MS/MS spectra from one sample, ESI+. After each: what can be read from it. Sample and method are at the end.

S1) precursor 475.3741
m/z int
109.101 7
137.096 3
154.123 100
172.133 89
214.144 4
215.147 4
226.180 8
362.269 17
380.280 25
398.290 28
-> Tentative composition C25H51N2O6+. Estimated probability 0.63. Retention 9.5 min.
Assigned peaks: 398.290: C22H40NO5+ (C3H11NO lost); 380.280: C22H38NO4+ (C3H13NO2 lost); 362.269: C22H36NO3+ (C3H15NO3 lost); 226.180: C13H24NO2+; 172.133: C9H18NO2+; 154.123: C9H16NO+; 109.101: C8H13+

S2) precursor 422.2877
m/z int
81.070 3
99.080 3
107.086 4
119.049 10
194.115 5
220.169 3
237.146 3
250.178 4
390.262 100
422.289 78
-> Tentative composition C22H41NNaO5+. Estimated probability 0.57. Retention 9.6 min.
Assigned peaks: 422.289: precursor; 390.262: C21H37NNaO4+ (CH4O lost); 194.115: C9H17NNaO2+; 119.049: C8H7O+; 107.086: C8H11+

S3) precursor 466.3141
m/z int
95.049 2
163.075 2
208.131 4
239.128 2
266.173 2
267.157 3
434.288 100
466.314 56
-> Tentative composition C24H45NNaO6+. Estimated probability 0.69. Retention 9.7 min.
Assigned peaks: 466.314: precursor; 434.288: C23H41NNaO5+ (CH4O lost); 208.131: C10H19NNaO2+

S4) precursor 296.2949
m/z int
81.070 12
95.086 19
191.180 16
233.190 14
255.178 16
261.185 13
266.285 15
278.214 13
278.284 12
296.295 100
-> Tentative composition C19H38NO+. Estimated probability 0.79. Retention 9.9 min.
Assigned peaks: 296.295: precursor; 278.284: C19H36N+ (H2O lost); 266.285: C18H36N+ (CH2O lost); 95.086: C7H11+; 81.070: C6H9+

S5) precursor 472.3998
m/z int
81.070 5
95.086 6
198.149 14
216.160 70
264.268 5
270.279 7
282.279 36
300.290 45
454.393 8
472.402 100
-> A weak lead: Cer 27:1;O4, C27H53NO5, [M+H]+. Estimated probability 0.57. Retention 10.0 min.
Assigned peaks: 472.402: precursor; 300.290: C18H38NO2+ (C9H16O3 lost); 282.279: C18H36NO+ (C9H18O4 lost); 270.279: C17H36NO+; 264.268: C18H34N+; 216.160: C11H22NO3+; 198.149: C11H20NO2+; 95.086: C7H11+; 81.070: C6H9+

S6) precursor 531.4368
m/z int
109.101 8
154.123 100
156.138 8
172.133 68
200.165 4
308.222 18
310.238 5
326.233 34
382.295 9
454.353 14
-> Small ions: 172.133 C9H18NO2+, 156.138 C9H18NO+, 154.123 C9H16NO+, 109.101 C8H13+. Tentative formulas, best first: C29H59N2O6+, score 0.20. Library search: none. Retention 10.7 min.

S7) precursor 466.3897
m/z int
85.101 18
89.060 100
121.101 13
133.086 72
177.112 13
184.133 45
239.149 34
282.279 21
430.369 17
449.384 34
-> Tentative composition C28H52NO4+. Estimated probability 0.64. Retention 11.7 min.
Assigned peaks: 430.369: C28H48NO2+ (2 H2O lost); 282.279: C18H36NO+ (C10H16O3 lost); 184.133: C10H18NO2+; 121.101: C9H13+; 85.101: C6H13+

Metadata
Source given for the study: environmental samples
Mass spectrometer: Q Exactive
Preparation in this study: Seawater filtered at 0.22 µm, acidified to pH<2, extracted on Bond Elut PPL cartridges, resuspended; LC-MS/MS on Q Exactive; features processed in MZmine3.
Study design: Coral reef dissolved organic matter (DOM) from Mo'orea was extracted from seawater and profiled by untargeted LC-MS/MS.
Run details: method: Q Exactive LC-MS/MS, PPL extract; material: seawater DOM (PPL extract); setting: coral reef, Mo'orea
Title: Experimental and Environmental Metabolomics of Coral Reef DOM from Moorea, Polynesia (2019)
